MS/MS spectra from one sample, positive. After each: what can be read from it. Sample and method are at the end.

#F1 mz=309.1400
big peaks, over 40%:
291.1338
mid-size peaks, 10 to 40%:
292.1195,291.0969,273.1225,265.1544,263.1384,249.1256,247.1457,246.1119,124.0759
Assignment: Reads as metal adduct ion. Observed at 2.7 min.

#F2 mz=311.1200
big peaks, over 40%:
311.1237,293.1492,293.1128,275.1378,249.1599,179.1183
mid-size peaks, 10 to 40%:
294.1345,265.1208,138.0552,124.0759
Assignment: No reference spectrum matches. No confident formula. By mass alone: 138.0552 C7H8NO2+, 124.0759 C7H10NO+. Observed at 2.7 min.

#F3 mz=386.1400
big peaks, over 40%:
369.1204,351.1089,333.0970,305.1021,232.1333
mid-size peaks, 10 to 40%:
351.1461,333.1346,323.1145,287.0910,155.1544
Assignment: Probably not a sample metabolite as such: calcium adduct ion, CaC12H30N2O7S+. Observed at 2.7 min.

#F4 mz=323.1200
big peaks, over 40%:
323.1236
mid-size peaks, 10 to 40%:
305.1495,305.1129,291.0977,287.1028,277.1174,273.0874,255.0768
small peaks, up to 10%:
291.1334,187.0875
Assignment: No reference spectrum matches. No confident formula. Observed at 2.7 min.

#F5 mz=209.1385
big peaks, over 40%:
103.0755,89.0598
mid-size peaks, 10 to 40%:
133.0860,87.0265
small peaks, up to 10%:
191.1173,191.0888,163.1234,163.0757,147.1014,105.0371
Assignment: [M+H]+ of C9H20O5, probably COCCOCCOCCOCCO. Observed at 2.8 min.
Possible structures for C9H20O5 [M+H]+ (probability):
- COCCOCCOCCOCCO: 0.81
- not listed: 0.19

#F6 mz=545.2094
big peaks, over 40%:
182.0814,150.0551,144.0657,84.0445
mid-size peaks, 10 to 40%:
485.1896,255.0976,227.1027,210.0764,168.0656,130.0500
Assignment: Ion C22H33N4O12+, likely [M+H]+ of C22H32N4O12; structure open. Observed at 2.8 min.

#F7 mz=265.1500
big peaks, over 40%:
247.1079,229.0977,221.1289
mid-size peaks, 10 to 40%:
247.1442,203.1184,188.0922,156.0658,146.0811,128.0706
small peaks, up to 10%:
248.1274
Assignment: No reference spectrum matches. No confident formula. By mass alone: 146.0811 C6H12NO3+, 128.0706 C6H10NO2+. Observed at 2.8 min.

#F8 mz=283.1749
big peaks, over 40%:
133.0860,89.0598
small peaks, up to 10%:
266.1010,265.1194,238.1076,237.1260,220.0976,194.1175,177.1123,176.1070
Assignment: [M+H]+ of C12H26O7, probably Hexaethylene glycol, OCCOCCOCCOCCOCCOCCO. Observed at 2.8 min.
Possible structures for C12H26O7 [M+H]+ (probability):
- Hexaethylene glycol, OCCOCCOCCOCCOCCOCCO: 0.83
- not listed: 0.17

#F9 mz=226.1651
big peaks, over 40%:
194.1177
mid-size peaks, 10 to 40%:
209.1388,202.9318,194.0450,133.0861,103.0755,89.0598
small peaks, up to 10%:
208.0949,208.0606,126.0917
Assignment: Composition C9H24NO5+; not identified further. Observed at 2.8 min.

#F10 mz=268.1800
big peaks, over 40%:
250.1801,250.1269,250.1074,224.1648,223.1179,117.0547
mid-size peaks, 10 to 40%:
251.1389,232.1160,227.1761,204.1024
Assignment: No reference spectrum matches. No confident formula. Observed at 2.8 min.

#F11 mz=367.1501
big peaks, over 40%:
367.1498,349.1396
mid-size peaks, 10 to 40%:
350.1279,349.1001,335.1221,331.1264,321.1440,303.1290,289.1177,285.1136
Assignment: Tentatively Tryptophan 2-C-mannoside, NC(Cc1c(C2OC(CO)C(O)C(O)C2O)[nH]c2ccccc12)C(=O)O (C17H22N2O7, [M+H]+). This scan alone may not settle the call. Observed at 2.9 min.
Possible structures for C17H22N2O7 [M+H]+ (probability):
- Tryptophan 2-C-mannoside, NC(Cc1c(C2OC(CO)C(O)C(O)C2O)[nH]c2ccccc12)C(=O)O: 0.56
- O=C(O)C1Cc2c([nH]c3ccccc23)C(C(O)C(O)C(O)C(O)CO)N1: 0.09
- 1-beta-D-Glucopyranosyl-L-tryptophan, NC(Cc1cn(C2OC(CO)C(O)C(O)C2O)c2ccccc12)C(=O)O: 0.05
- not listed: 0.30

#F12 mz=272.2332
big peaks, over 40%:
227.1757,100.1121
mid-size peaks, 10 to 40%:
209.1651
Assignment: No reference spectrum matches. Ranked ion formulas (unconfirmed): C14H30N3O2+, score 0.83. If right, neutral C14H29N3O2, [M+H]+. Losses from the precursor: C2H7N to 227.1757. By mass alone: 100.1121 C6H14N+. Observed at 2.9 min.

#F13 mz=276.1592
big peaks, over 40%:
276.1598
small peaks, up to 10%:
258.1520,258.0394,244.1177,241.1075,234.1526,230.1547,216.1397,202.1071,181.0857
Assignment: Best ion formula, uncertain: C16H22NO3+. This scan alone may not settle the call. Observed at 2.9 min.

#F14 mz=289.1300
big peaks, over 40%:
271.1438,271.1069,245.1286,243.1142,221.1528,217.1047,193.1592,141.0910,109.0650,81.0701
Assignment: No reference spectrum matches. No confident formula. By mass alone: 141.0910 C8H13O2+, 109.0650 C7H9O+, 81.0701 C6H9+. Observed at 2.9 min.

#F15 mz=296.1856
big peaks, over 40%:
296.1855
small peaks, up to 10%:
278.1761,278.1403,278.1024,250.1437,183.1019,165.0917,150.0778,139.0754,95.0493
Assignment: Best ion formula, uncertain: C16H26NO4+. Observed at 3.0 min.

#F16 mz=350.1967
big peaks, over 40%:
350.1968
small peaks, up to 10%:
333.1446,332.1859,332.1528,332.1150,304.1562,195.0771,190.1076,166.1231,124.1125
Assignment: Best ion formula, uncertain: C19H28NO5+. This scan alone may not settle the call. Observed at 3.0 min.

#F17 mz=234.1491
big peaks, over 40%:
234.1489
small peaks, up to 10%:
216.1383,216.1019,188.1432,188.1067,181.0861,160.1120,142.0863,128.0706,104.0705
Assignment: Composition C14H20NO2+; not identified further. Observed at 3.0 min.

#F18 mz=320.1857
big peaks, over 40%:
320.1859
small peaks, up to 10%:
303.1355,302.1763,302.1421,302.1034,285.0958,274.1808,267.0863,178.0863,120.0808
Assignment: Best ion formula, uncertain: C18H26NO4+. This scan alone may not settle the call. Observed at 3.0 min.

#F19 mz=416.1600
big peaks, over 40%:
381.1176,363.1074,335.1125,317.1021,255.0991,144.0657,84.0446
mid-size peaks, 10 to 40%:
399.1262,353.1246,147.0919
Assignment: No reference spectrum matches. No confident formula. By mass alone: 147.0919 C9H11N2+, 144.0657 C6H10NO3+, 84.0446 C4H6NO+. Often a marker: 84.0446 (glutamate or glutamine fragment); isomers are possible. Observed at 3.0 min.

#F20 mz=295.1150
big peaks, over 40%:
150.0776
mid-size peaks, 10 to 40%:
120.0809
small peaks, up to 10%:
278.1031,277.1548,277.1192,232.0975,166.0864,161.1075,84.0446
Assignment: Ion C11H15N6O4+, likely [M+H]+ of C11H14N6O4; structure open. This scan alone may not settle the call. Observed at 3.0 min.
Possible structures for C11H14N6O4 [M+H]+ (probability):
- COC(=O)C(NC(=O)Nc1ncnc2nc[nH]c12)C(C)O (in silico): 0.17
- not listed: 0.83

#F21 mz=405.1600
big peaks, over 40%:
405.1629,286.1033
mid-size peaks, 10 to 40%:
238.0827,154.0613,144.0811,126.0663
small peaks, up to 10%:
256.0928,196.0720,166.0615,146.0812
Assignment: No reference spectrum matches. Ranked ion formulas (unconfirmed): C19H25N4O4S+, score 0.21. By mass alone: 154.0613 C6H8N3O2+, 146.0812 C6H12NO3+, 144.0811 C10H10N+, 126.0663 C5H8N3O+. Observed at 3.0 min.

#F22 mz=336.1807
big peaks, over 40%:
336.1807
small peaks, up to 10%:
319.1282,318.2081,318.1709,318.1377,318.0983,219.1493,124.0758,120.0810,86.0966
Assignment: Composition C18H26NO5+; not identified further. This scan alone may not settle the call. Observed at 3.1 min.

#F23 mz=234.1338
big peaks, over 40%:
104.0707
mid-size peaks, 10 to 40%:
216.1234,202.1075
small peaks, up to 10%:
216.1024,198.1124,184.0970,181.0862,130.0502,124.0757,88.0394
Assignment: Tentatively Methyl pantothenate, COC(=O)CCNC(=O)C(O)C(C)(C)CO (C10H19NO5, [M+H]+). Observed at 3.1 min.
Possible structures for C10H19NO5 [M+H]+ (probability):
- Methyl pantothenate, COC(=O)CCNC(=O)C(O)C(C)(C)CO: 0.63
- not listed: 0.37

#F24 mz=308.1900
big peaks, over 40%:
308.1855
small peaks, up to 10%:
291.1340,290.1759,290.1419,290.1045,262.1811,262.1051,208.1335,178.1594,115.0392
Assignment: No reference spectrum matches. No confident formula. Observed at 3.1 min.

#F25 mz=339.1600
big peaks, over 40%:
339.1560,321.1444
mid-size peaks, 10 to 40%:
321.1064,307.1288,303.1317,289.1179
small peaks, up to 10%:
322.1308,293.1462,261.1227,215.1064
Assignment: Probably not a sample metabolite as such: calcium adduct ion, CaC15H27N2O4+. Observed at 3.1 min.

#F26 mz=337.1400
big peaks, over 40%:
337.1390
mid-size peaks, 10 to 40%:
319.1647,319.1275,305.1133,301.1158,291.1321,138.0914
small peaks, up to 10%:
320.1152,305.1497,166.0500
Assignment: Ion C16H21N2O6+, likely [M+H]+ of C16H20N2O6; structure open. Observed at 3.1 min.

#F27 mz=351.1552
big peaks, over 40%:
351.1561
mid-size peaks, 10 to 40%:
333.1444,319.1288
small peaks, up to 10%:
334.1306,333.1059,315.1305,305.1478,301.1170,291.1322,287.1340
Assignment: Best ion formula, uncertain: C17H23N2O6+. Observed at 3.1 min.

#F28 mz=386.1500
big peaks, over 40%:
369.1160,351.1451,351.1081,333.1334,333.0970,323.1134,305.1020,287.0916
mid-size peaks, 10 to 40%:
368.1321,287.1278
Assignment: Probably not a sample metabolite as such: calcium adduct ion, CaC16H28NO7+. Observed at 3.1 min.

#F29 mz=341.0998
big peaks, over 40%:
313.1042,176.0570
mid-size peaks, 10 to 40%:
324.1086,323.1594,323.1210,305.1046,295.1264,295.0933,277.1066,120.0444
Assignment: Ion C15H13N6O4+, likely [M+H]+ of C15H12N6O4; structure open. Observed at 3.1 min.
Possible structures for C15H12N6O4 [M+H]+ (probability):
- Nc1nc2ncc(CN(C=O)c3ccc(C(=O)O)cc3)nc2c(=O)[nH]1: 0.26
- Nc1nc2ncc(CNc3ccc(C(=O)C(=O)O)cc3)nc2c(=O)[nH]1: 0.06
- not listed: 0.68

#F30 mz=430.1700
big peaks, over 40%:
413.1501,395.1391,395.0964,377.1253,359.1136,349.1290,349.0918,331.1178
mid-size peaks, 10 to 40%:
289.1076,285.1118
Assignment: Composition C19H28NO10+; not identified further. Observed at 3.2 min.

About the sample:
Source given for the study: environmental samples
Mass spectrometer: Q Exactive
Material: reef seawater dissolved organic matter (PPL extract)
Setting: coral reef, Moorea
Extract: solid-phase extraction (PPL)
Project: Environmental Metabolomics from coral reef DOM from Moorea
